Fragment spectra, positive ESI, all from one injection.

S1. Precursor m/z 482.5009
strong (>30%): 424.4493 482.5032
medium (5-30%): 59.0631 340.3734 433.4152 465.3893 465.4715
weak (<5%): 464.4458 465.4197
Formula candidates: C30H64N3O+, score 0.57. The first would be C30H63N3O as [M+H]+. RT 6.9 min.

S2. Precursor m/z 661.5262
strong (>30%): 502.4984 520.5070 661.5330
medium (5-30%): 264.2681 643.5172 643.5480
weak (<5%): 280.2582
Likely the lipid PE-Cer 34:1;O2 (C36H73N2O6P, [M+H]+). Confidence 0.73. RT 6.0 min.
Peaks:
- 661.5330 precursor
- 643.5172 C36H72N2O5P+ (loss of H2O)
- 520.5070 C34H66NO2+
- 502.4984 C34H64NO+
- 264.2681 C18H34N+

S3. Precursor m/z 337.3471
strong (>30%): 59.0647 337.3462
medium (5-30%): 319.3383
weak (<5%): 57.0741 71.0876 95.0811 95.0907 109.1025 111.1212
Losses from the precursor: H2O to 319.3383. Small ions: 109.1025 C8H13+. RT 7.4 min.

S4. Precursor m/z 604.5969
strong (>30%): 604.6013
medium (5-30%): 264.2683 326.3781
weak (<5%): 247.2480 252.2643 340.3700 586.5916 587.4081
Ion formula probably C40H78NO2+. Confidence 0.74. RT 7.9 min.
Peaks:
- 604.6013 precursor
- 586.5916 C40H76NO+ (loss of H2O)
- 326.3781 C22H48N+
- 264.2683 C18H34N+

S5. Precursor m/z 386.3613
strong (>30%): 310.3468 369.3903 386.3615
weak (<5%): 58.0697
Ion formula C23H48NO3+; adduct and structure open. RT 6.4 min.

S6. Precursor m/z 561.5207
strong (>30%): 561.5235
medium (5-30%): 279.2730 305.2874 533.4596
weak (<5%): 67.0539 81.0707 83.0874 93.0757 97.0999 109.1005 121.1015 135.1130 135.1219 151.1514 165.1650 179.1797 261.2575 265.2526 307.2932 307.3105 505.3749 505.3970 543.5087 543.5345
Small ions: 165.1650 C12H21+, 121.1015 C9H13+, 81.0707 C6H9+, 67.0539 C5H7+. RT 7.2 min.

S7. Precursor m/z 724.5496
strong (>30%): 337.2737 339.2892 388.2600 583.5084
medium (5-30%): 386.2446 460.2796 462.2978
Formula candidates: C45H74NO6+, score 0.74. The first would be C45H73NO6 as [M+H]+. Under C45H74NO6+: main product ions: 583.5084 C39H67O3+, 339.2892 C21H39O3+, 337.2737 C21H37O3+. RT 6.4 min.

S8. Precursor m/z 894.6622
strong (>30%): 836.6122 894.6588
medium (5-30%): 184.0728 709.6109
Ion formula probably C49H93NNaO11+. This ion alone may not settle the call. Much of the strong signal is not assigned to this ion. RT 7.0 min.

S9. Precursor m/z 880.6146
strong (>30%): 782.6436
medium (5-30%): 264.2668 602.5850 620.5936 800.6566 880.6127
Ion formula C46H90NO12S+; adduct and structure open. RT 6.7 min.

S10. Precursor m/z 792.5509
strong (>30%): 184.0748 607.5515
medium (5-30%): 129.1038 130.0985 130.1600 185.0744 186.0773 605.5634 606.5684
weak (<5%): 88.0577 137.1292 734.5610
Ion formula probably C45H79NO8P+. Confidence 0.51. RT 7.6 min.
Peaks:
- 605.5634 C43H73O+
- 186.0773 C8H12NO4+
- 130.1600 C8H20N+

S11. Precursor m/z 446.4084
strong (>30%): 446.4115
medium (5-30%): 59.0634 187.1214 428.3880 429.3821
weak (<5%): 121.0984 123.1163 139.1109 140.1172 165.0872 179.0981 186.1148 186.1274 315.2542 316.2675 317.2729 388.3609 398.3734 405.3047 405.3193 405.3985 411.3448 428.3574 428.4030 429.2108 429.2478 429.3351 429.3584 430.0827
Ion formula probably C28H52N3O+. RT 5.6 min.

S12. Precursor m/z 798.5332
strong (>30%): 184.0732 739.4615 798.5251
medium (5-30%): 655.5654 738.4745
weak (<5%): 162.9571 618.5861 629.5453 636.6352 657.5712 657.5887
Likely the lipid PC 34:1 (C42H82NO8P, [M+K]+). Confidence 0.72. RT 6.7 min.
Peaks:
- 162.9571 C2H5KO4P+

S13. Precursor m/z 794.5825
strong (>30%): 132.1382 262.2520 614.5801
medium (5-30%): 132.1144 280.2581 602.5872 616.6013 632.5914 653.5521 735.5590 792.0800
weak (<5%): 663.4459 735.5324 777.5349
Small ions: 132.1382 C7H18NO+, 132.1144 C5H14N3O+. RT 7.6 min.

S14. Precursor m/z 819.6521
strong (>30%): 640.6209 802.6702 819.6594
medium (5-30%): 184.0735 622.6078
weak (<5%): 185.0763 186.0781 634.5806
Ion formula probably C45H92N2O8P+. This ion alone may not settle the call. Confidence 0.66. RT 7.9 min.
Peaks:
- 819.6594 precursor
- 184.0735 C5H15NO4P+

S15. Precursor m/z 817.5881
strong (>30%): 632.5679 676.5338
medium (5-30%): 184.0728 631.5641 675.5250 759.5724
Tentatively the lipid PC O-38:5 (C46H84NO7P, [M+Na]+). The selected precursor is its M+1 isotope peak. Confidence 0.51. RT 6.5 min.

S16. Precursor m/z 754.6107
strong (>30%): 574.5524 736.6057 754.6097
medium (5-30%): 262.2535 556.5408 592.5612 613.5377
Losses from the precursor: H2O to 736.6057, C6H12O6 to 574.5524. RT 6.9 min.

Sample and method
Source: Mus musculus
Treatment: high-fat diet
Material: dorsal root ganglia
Time: 16 weeks of age
Strain: C57BL/6
Dataset: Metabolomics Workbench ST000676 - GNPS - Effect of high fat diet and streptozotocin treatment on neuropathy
